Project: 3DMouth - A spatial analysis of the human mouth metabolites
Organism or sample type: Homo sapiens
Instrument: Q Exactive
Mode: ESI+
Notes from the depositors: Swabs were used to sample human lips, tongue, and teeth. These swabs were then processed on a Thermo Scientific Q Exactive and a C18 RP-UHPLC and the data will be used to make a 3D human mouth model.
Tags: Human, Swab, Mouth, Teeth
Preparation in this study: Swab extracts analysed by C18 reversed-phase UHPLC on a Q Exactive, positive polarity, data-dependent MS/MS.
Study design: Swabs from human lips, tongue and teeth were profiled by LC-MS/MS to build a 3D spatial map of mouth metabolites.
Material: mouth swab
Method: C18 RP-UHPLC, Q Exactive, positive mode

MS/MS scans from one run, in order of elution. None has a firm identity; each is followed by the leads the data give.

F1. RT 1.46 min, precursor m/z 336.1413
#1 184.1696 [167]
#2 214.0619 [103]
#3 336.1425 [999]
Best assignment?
Tentative composition C16H19N5NaO2+. This scan alone may not settle the call.

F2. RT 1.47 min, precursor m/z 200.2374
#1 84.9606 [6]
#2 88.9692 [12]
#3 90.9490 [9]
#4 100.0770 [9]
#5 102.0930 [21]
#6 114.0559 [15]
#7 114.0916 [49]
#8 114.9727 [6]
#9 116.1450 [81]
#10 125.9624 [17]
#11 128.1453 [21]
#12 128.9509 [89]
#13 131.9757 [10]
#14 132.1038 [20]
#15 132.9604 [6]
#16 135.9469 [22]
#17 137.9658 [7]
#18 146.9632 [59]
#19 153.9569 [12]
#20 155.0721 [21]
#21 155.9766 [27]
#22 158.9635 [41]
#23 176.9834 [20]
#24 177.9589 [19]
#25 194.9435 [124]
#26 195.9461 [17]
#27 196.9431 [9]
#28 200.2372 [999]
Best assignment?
Tentative composition C13H30N+. This scan alone may not settle the call.

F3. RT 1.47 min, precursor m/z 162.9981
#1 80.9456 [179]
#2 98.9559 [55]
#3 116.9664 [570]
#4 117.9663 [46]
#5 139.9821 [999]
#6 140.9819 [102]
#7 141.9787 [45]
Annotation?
Reads as inorganic or metal-containing ion.

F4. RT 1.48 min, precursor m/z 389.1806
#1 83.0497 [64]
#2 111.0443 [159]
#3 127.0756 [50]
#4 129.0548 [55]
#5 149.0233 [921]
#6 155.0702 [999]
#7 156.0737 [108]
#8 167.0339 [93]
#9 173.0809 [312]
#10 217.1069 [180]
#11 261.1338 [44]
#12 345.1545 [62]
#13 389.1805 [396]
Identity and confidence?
[M+H]+ of C18H28O9; best candidate, uncertain: 1,4,7,14,17-pentaoxacyclotricosane-8,13,18,23-tetrone, O=C1CCCCC(=O)OCCOC(=O)CCCCC(=O)OCCOCCO1.
Chance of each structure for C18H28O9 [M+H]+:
  1,4,7,14,17-pentaoxacyclotricosane-8,13,18,23-tetrone, O=C1CCCCC(=O)OCCOC(=O)CCCCC(=O)OCCOCCO1 0.65
  something else 0.35
Annotated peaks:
  389.1805 C18H29O9+ (precursor)
  345.1545 C16H25O8+ (C2H4O lost)
  261.1338 C12H21O6+
  217.1069 C10H17O5+
  167.0339 C8H7O4+
  149.0233 C8H5O3+
  129.0548 C6H9O3+
  127.0756 C7H11O2+
  111.0443 C6H7O2+
  83.0497 C5H7O+

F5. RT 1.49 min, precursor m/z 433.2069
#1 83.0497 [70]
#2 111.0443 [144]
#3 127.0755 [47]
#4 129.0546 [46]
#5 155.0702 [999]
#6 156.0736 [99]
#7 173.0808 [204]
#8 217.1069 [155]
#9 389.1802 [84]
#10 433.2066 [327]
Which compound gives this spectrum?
[M+H]+ of C20H32O10; best candidate, uncertain: 1,4,7,14,17,20-hexaoxacyclohexacosane-8,13,21,26-tetrone, O=C1CCCCC(=O)OCCOCCOC(=O)CCCCC(=O)OCCOCCO1. Likely class: Carboxylic acids and derivatives.
Chance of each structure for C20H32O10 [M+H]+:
  1,4,7,14,17,20-hexaoxacyclohexacosane-8,13,21,26-tetrone, O=C1CCCCC(=O)OCCOCCOC(=O)CCCCC(=O)OCCOCCO1 0.67
  something else 0.33
Annotated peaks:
  433.2066 C20H33O10+ (precursor)
  389.1802 C18H29O9+ (C2H4O lost)
  217.1069 C10H17O5+
  129.0546 C6H9O3+
  127.0755 C7H11O2+
  111.0443 C6H7O2+
  83.0497 C5H7O+

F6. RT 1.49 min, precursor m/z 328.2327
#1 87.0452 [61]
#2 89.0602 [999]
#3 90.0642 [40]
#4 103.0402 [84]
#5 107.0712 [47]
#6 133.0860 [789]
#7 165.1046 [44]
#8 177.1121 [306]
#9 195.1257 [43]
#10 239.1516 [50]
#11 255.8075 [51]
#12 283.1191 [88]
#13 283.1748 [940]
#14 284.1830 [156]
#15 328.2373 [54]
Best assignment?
[M+NH4]+ of C14H30O7; best candidate, uncertain: CCOCCOCCOCCOCCOCCOCCO. Likely class: Organooxygen compounds.
Chance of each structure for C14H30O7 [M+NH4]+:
  CCOCCOCCOCCOCCOCCOCCO 0.62
  something else 0.38
Annotated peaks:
  328.2373 C14H34NO7+ (precursor)
  283.1748 C12H27O7+ (C2H7N lost)
  177.1121 C8H17O4+
  107.0712 C4H11O3+
  103.0402 C4H7O3+
  89.0602 C4H9O2+
  87.0452 C4H7O2+

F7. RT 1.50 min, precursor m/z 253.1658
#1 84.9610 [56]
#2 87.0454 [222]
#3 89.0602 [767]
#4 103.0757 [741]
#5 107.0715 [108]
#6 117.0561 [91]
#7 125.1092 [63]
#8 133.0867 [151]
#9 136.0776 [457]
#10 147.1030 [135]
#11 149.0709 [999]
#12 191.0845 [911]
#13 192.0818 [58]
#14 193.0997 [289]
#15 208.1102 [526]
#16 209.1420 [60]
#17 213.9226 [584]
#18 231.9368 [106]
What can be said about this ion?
Tentative composition C11H25O6+. This scan alone may not settle the call. Some main peaks are unassigned, so the spectrum may be mixed.

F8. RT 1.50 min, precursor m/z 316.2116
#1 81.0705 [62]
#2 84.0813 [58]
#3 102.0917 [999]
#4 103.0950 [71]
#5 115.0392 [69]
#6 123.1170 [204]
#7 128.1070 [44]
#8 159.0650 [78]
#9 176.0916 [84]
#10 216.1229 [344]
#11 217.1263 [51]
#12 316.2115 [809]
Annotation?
Ion C16H30NO5+, likely [M+H]+ of C16H29NO5; structure open.
Chance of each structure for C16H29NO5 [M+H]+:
  COC(=O)CCC(=O)OCCN1C(C)(C)CC(O)CC1(C)C 0.11
  CC1(C)CC(OC(=O)CCCC(=O)O)CC(C)(C)N1CCO (in silico) 0.03
  COC(=O)CCC(=O)OC1CC(C)(C)N(CCO)C(C)(C)C1 (in silico) 0.03
  something else 0.83
Annotated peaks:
  316.2115 C16H30NO5+ (precursor)
  216.1229 C10H18NO4+
  176.0916 C7H14NO4+
  159.0650 C7H11O4+
  128.1070 C7H14NO+
  123.1170 C9H15+
  115.0392 C5H7O3+
  102.0917 C5H12NO+
  84.0813 C5H10N+
  81.0705 C6H9+
